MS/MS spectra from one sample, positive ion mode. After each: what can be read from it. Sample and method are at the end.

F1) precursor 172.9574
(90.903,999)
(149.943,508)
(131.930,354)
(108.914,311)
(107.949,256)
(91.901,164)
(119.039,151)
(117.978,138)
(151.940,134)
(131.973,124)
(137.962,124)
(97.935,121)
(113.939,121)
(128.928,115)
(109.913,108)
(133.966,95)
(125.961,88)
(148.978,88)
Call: Reads as inorganic or metal-containing ion. This scan alone may not settle the call. Estimated probability 0.78. Eluted at 9.0 min.

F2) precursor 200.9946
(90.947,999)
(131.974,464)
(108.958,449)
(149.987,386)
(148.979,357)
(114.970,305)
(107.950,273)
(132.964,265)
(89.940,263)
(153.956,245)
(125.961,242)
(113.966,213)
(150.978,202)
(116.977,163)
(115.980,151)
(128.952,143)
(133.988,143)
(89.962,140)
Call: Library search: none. No confident formula. Eluted at 9.1 min.

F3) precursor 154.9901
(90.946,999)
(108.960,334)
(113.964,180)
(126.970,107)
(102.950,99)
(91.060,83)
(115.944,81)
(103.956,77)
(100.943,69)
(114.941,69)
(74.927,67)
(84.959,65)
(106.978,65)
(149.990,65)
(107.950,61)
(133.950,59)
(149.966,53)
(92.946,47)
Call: Reads as inorganic or metal-containing ion. This scan alone may not settle the call. Estimated probability 0.50. Eluted at 9.1 min.

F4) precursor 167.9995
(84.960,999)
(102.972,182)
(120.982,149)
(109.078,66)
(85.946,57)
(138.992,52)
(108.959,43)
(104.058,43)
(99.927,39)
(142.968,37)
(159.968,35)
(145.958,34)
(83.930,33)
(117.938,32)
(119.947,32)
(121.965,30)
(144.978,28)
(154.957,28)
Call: Reads as inorganic or metal-containing ion. Estimated probability 0.80. Eluted at 9.1 min.

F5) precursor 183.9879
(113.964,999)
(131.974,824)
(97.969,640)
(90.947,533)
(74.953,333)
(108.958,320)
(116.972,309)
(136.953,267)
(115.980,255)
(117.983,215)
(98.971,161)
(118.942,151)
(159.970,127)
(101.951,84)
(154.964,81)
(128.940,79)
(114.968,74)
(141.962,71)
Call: Reads as inorganic or metal-containing ion. Estimated probability 0.80. Eluted at 9.1 min.

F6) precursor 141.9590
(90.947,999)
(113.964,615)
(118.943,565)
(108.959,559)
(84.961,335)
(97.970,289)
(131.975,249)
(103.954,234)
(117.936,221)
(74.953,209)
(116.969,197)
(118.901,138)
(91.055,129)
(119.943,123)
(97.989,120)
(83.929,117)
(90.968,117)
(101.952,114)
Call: Reads as inorganic or metal-containing ion. Estimated probability 0.80. Eluted at 9.2 min.

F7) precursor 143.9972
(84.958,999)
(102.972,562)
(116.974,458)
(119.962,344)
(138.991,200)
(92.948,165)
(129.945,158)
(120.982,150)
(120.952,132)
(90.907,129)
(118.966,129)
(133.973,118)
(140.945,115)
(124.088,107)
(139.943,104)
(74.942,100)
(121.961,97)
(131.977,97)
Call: Reads as inorganic or metal-containing ion. This scan alone may not settle the call. Estimated probability 0.78. Eluted at 9.2 min.

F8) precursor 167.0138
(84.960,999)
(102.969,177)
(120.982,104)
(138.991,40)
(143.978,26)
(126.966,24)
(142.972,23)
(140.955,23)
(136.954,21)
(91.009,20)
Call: Reads as inorganic or metal-containing ion. Estimated probability 0.80. Eluted at 9.2 min.

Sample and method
Sample origin: Mus musculus
MS platform: maXis
Health: uninfected control
Material: heart tissue
Study: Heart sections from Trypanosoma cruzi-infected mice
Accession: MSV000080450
